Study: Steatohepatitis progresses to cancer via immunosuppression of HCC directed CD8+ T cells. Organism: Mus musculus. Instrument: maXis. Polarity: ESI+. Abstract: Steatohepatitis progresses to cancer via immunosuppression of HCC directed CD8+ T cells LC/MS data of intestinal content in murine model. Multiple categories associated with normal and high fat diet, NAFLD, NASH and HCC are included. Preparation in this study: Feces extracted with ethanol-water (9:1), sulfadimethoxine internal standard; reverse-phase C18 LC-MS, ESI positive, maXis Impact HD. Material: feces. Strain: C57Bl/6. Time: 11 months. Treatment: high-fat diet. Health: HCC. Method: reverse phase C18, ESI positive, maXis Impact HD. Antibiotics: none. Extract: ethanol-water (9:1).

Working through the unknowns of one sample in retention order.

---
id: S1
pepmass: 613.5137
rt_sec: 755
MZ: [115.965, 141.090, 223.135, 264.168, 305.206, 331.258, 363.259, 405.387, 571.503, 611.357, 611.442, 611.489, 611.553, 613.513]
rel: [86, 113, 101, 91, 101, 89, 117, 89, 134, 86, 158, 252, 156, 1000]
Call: Neutral losses: C2H2O to 571.503. Small ions: 141.090 C8H13O2+.

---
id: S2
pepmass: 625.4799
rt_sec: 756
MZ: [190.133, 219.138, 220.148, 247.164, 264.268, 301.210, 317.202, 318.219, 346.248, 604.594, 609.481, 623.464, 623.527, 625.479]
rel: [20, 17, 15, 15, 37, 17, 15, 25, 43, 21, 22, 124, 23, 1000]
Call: The ion is C38H66NaO5+. Another ion of the same compound would help confirm this.

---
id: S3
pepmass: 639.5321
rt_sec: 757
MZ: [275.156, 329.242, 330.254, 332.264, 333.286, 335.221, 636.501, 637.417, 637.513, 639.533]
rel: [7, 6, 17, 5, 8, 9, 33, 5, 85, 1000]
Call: Tentative composition C40H72NaO4+. Another ion of the same compound would help confirm this.

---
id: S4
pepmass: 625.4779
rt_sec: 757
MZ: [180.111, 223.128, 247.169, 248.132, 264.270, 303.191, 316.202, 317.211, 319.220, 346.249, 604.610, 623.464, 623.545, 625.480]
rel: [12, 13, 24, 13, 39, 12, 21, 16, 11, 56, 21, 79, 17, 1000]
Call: Tentative composition C38H66NaO5+. Another ion of the same compound would help confirm this.

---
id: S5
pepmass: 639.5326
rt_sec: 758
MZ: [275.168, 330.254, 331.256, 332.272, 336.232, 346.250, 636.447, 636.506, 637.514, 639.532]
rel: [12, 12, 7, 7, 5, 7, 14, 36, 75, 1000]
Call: Tentative composition C40H72NaO4+. Another ion of the same compound would help confirm this.

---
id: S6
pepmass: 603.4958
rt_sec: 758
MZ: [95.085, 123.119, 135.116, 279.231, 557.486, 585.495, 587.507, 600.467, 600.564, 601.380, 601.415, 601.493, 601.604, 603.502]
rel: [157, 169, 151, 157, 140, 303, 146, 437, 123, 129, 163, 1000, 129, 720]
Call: Small ions: 135.116 C10H15+, 95.085 C7H11+.

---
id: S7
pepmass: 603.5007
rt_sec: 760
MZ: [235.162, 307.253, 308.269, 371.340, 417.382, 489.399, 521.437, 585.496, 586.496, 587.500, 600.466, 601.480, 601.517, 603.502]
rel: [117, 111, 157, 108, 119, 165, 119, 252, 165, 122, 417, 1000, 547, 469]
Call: Tentative composition C38H67O5+. A better scan would help confirm this.

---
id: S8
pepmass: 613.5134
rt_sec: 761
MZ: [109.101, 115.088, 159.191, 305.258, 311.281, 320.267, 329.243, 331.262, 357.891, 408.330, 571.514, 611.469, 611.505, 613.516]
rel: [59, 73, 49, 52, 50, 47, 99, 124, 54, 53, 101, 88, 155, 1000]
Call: Tentative composition C38H70NaO4+. Another ion of the same compound would help confirm this.

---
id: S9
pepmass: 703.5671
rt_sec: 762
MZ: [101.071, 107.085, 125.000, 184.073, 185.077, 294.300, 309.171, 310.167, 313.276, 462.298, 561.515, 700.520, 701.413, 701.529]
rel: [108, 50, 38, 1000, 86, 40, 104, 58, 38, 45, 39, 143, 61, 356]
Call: Small ions: 107.085 C8H11+, 101.071 C4H9N2O+.

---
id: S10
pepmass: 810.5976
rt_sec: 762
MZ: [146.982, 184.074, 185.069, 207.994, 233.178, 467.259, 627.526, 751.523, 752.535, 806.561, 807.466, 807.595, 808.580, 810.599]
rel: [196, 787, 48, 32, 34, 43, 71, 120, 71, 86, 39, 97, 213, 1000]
assignment: [null, "C12H10NO+", null, null, null, null, null, "C43H76O8P+ loss of C3H9N", null, null, null, null, null, "C46H85NO8P+ (precursor)"]
Call: A weak lead: PC 38:4, C46H84NO8P, [M+H]+.

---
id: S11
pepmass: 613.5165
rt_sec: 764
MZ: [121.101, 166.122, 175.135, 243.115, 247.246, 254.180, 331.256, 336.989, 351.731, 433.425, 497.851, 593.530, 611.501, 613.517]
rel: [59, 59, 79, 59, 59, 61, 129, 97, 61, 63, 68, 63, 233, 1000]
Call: The ion is C38H70NaO4+. Another ion of the same compound would help confirm this.

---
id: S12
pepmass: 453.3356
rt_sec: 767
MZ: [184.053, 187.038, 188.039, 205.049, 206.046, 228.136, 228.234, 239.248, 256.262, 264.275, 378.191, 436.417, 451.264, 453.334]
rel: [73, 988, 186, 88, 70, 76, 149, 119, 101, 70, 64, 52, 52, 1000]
assignment: [null, "C11H7O3+", null, null, null, null, null, null, null, null, null, null, null, "C30H45O3+ (precursor)"]
Call: Tentative composition C30H45O3+. A better scan would help confirm this.

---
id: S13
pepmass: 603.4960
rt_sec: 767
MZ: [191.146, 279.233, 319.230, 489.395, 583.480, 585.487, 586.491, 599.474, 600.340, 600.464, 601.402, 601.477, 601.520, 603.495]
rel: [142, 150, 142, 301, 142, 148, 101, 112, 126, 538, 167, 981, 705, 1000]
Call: Tentative composition C38H67O5+. A better scan would help confirm this.

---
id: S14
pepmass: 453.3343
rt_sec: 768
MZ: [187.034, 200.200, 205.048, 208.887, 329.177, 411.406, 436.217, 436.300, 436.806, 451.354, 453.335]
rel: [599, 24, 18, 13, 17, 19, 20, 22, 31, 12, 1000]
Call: Tentative composition C30H45O3+. A better scan would help confirm this.

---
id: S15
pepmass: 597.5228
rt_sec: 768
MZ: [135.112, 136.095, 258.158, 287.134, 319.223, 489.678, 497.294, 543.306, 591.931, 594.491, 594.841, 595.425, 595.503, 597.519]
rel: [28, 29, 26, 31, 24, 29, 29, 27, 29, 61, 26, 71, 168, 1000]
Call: Small ions: 135.112 C5H15N2O2+.

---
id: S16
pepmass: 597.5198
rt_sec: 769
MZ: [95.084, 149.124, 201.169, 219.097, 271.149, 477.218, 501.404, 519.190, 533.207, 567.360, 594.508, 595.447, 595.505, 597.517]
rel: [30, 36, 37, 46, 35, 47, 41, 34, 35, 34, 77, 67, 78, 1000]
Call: Tentative composition C35H69N2O5+. The call may need more than this one scan.

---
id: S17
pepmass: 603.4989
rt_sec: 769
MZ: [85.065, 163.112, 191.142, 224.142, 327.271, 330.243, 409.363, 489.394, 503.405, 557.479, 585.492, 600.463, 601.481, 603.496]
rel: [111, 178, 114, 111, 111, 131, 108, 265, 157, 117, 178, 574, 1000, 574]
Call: The ion is C38H67O5+.

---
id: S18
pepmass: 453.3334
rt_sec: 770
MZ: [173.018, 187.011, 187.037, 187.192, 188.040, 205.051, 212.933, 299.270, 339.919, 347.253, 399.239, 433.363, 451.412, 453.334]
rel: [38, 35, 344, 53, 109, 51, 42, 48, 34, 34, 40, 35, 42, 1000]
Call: Tentative composition C30H45O3+. A better scan would help confirm this.

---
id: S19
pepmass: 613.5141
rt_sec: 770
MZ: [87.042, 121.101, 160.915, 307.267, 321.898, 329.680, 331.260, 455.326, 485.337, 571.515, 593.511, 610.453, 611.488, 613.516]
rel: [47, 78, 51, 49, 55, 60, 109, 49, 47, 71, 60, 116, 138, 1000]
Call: Tentative composition C38H70NaO4+. Another ion of the same compound would help confirm this.

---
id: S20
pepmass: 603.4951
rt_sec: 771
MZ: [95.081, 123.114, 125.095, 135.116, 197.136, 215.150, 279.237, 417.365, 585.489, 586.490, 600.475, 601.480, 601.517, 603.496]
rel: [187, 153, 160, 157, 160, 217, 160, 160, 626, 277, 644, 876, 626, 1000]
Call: The ion is C38H67O5+. A better scan would help confirm this.

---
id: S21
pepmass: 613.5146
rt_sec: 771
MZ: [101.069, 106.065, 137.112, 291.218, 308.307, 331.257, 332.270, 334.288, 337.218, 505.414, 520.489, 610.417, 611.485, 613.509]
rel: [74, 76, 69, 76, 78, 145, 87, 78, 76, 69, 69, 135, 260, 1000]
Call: Small ions: 106.065 C7H8N+.

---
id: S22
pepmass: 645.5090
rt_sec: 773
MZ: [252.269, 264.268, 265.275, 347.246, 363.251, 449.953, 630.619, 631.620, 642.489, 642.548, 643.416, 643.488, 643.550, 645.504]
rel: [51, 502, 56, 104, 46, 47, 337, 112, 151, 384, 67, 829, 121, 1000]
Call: Tentative composition C40H69O6+.

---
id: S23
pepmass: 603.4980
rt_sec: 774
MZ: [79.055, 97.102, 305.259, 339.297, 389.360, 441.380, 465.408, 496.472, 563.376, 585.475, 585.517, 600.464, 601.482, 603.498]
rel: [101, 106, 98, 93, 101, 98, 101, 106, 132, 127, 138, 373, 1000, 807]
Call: Tentative composition C38H67O5+.

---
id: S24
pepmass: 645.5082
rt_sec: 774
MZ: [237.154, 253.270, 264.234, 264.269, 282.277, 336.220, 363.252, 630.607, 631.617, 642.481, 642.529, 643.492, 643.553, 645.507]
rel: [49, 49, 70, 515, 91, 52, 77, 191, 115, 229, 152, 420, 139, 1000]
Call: Tentative composition C40H69O6+. A better scan would help confirm this.

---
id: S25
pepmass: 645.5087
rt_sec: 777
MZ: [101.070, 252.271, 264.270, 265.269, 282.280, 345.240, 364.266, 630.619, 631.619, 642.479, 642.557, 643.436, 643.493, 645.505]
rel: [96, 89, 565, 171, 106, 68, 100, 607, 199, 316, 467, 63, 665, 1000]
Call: Tentative composition C40H69O6+.

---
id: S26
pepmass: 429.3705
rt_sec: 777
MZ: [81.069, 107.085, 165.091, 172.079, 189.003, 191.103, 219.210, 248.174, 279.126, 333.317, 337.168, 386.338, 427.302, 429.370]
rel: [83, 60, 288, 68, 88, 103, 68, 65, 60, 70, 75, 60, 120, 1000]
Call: The ion is C29H49O2+. A better scan would help confirm this.

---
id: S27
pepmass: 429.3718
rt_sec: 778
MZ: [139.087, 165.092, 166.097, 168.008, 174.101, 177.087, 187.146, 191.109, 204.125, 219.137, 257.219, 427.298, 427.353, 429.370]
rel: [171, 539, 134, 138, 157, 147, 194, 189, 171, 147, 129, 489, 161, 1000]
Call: Tentative composition C29H49O2+.

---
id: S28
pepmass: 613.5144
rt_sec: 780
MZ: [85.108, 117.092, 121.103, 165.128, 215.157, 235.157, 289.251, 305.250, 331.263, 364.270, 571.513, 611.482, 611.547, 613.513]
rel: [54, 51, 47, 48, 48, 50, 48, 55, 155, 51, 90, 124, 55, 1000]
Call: Tentative composition C38H70NaO4+. Another ion of the same compound would help confirm this.

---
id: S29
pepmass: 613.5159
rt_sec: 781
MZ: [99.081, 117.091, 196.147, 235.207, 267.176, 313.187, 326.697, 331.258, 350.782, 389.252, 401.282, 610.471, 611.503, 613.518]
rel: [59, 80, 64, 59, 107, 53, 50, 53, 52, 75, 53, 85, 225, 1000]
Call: The ion is C38H70NaO4+. Another ion of the same compound would help confirm this.
